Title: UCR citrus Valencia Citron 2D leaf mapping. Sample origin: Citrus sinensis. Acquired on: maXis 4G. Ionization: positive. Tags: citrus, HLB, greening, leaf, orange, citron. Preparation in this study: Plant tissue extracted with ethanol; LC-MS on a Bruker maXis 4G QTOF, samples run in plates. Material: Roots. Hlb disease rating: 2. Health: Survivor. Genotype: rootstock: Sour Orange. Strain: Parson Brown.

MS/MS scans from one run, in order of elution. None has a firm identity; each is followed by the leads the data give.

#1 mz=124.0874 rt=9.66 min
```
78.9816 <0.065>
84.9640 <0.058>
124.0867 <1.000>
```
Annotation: Composition C6H10N3+; not identified further. A better scan would help confirm this.

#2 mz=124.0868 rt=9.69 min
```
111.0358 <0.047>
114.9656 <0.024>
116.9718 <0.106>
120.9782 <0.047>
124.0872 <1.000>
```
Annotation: Best ion formula, uncertain: C6H10N3+. A better scan would help confirm this.

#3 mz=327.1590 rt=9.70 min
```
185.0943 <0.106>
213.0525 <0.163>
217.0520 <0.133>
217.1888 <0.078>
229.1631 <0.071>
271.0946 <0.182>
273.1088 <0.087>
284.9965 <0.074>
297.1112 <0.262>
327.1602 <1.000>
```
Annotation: Composition C20H23O4+; not identified further. A better scan would help confirm this.

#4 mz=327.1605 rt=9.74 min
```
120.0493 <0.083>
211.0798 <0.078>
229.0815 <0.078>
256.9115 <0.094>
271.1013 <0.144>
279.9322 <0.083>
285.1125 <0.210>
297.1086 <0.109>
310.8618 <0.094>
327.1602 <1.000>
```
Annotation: Best ion formula, uncertain: C20H23O4+. A better scan would help confirm this.

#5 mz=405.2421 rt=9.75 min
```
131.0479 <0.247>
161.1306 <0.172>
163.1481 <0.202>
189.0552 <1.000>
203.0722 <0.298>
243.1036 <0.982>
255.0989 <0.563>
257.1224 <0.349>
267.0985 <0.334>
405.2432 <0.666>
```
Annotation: Fragments with one fitting formula: 163.1481 C12H19+.

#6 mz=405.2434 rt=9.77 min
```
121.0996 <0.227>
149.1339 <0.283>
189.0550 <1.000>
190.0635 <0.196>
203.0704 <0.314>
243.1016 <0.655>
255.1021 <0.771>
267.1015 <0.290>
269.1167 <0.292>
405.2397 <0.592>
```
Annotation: Unknown.

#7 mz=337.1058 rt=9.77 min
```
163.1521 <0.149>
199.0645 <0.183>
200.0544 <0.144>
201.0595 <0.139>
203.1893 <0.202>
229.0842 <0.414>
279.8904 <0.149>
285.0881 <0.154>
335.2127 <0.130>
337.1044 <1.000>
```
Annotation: Best ion formula, uncertain: C18H18NaO5+.

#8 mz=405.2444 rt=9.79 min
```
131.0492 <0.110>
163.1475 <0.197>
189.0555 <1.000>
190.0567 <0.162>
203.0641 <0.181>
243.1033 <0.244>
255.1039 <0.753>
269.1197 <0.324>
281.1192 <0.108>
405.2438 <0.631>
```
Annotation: Fragments with one fitting formula: 163.1475 C12H19+.

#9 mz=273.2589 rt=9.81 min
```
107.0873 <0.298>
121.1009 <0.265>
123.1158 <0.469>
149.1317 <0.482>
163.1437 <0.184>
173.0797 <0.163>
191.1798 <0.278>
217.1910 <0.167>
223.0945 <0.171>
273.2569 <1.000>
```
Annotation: Composition C20H33+; not identified further. Some main peaks are unassigned, so the spectrum may be mixed.

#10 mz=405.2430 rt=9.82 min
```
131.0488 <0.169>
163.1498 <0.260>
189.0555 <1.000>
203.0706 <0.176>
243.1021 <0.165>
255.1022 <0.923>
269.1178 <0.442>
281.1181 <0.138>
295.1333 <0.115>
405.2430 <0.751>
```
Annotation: No confident match or formula.

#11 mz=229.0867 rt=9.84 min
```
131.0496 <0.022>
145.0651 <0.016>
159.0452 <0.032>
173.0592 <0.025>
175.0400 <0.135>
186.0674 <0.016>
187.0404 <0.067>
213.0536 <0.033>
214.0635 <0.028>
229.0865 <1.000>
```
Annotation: Composition C14H13O3+; not identified further. A better scan would help confirm this.

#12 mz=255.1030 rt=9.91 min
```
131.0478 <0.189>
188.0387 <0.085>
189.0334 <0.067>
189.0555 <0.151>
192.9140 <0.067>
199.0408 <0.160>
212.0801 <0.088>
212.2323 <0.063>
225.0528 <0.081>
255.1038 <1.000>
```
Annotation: Neutral losses: C4H8 to 199.0408.

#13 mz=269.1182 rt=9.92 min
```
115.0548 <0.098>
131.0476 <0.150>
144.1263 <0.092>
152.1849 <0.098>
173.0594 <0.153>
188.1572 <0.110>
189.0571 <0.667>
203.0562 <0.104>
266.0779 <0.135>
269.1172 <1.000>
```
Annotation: Best ion formula, uncertain: C17H17O3+. A better scan would help confirm this.

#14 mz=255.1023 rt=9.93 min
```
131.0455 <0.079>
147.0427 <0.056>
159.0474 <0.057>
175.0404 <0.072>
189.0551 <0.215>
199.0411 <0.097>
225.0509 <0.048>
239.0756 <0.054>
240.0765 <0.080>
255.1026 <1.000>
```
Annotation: Composition C16H15O3+; not identified further.

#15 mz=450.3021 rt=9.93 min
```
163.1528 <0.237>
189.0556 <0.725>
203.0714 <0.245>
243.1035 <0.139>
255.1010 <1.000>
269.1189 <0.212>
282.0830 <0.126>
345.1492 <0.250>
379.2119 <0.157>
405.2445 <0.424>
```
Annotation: Best ion formula, uncertain: C29H40NO3+. A better scan would help confirm this.

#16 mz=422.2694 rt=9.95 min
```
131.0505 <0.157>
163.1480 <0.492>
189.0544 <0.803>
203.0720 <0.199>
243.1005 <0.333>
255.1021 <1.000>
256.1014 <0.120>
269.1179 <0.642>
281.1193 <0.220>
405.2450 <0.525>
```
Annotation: Candidate ion formulas, none certain: C27H36NO3+ 0.81. Under C27H36NO3+: main product ions: 269.1179 C17H17O3+, 255.1021 C16H15O3+, 243.1005 C15H15O3+, 189.0544 C11H9O3+, 163.1480 C12H19+.

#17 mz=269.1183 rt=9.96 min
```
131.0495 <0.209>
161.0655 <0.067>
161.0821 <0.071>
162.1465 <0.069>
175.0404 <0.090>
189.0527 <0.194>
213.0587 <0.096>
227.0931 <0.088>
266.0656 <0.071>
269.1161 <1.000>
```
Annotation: Best ion formula, uncertain: C17H17O3+.

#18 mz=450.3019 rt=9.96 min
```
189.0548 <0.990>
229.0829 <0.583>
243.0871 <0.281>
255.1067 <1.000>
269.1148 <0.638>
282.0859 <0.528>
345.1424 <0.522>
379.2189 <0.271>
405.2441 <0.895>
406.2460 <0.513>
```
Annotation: Best ion formula, uncertain: C29H40NO3+. A better scan would help confirm this. Some main peaks are unassigned, so the spectrum may be mixed.

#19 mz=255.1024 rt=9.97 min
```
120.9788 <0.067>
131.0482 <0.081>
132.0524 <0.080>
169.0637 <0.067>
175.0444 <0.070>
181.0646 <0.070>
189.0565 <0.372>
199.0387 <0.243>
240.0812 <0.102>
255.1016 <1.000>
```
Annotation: Composition C16H15O3+; not identified further. A better scan would help confirm this.

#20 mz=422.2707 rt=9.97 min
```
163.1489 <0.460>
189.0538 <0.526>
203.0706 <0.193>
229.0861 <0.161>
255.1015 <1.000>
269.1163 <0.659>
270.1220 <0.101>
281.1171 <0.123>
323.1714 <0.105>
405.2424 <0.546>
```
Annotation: Neutral losses: NH3 to 405.2424. Candidate ion formulas, none certain: C27H36NO3+ 0.41; C19H40N3O5S+ 0.11.

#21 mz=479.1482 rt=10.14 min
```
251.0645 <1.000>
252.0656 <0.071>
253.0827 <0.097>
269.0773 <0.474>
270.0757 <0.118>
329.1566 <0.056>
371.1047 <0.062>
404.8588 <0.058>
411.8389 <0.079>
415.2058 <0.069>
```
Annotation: Best ion formula, uncertain: C28H24NaO6+. This spectrum alone may not be enough to confirm it. Some main peaks are unassigned, so the spectrum may be mixed.

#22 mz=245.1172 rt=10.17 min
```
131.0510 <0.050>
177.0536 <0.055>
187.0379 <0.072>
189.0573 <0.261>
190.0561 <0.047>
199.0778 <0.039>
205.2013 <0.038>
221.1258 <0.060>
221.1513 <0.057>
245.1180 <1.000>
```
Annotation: Best ion formula, uncertain: C15H17O3+.

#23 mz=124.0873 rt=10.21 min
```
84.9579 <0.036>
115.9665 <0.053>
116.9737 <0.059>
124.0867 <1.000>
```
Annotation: Reads as inorganic or metal-containing ion.

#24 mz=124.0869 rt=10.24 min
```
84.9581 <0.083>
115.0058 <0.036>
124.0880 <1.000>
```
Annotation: Best ion formula, uncertain: C6H10N3+. A better scan would help confirm this.

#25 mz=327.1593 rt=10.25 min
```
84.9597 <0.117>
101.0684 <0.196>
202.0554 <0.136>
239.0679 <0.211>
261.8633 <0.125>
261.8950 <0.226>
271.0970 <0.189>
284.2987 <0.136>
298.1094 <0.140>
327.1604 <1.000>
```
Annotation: Best ion formula, uncertain: C20H23O4+. Some main peaks are unassigned, so the spectrum may be mixed.

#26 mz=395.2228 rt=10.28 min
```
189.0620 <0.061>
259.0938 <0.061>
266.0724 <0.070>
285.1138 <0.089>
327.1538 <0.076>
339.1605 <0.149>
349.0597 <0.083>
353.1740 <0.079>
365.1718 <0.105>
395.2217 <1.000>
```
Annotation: Best ion formula, uncertain: C25H31O4+. A better scan would help confirm this.

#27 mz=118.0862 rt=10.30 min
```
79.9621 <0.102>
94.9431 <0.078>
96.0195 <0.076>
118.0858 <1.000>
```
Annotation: Best ion formula, uncertain: C5H12NO2+.

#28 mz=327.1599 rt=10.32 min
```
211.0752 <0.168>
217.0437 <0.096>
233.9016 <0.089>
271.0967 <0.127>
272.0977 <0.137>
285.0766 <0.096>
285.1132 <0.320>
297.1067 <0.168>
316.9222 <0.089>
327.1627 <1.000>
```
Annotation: Neutral losses: C3H6 to 285.1132, C4H8 to 271.0967.

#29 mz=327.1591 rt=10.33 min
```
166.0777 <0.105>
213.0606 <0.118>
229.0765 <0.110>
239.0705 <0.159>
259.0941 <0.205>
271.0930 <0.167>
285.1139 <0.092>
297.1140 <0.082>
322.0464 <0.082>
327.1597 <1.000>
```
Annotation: Best ion formula, uncertain: C20H23O4+.

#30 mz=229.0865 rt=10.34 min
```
155.0844 <0.013>
159.0491 <0.021>
175.0387 <0.103> "C10H7O3+ loss of C4H6"
176.0466 <0.013> "C10H8O3+•"
187.0393 <0.048> "C11H7O3+ loss of C3H6"
187.0742 <0.015>
213.0568 <0.030>
214.0643 <0.027>
227.0690 <0.013>
229.0863 <1.000> "C14H13O3+ (precursor)"
```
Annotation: Likely formula C14H12O3 ([M+H]+, ion C14H13O3+). A better scan would help confirm this.
Structure candidates for C14H12O3 [M+H]+, most likely first: Seselin, CC1(C)C=Cc2c(ccc3ccc(=O)oc23)O1 (0.08); angenomalin, C=C(C)C1Cc2c(ccc3ccc(=O)oc23)O1 (0.07); other (0.85)

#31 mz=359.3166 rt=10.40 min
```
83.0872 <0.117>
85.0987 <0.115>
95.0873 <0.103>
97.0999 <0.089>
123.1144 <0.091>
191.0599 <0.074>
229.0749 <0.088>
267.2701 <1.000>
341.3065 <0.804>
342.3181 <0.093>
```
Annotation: Likely formula C21H42O4 ([M+H]+, ion C21H43O4+).

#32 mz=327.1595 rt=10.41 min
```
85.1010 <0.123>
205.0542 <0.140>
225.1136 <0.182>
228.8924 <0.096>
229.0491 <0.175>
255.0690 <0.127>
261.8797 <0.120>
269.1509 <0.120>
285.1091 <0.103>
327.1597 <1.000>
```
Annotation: Likely formula C20H22O4 ([M+H]+, ion C20H23O4+).

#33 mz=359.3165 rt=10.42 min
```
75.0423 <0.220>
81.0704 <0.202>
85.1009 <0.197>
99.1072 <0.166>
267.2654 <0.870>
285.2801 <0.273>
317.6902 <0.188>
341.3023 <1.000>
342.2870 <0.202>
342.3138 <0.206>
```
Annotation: Likely formula C21H42O4 ([M+H]+, ion C21H43O4+).

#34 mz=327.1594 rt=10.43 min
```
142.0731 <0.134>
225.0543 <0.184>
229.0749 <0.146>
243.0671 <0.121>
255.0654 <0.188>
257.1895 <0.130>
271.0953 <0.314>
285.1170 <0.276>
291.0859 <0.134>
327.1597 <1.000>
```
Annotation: Likely formula C20H22O4 ([M+H]+, ion C20H23O4+).
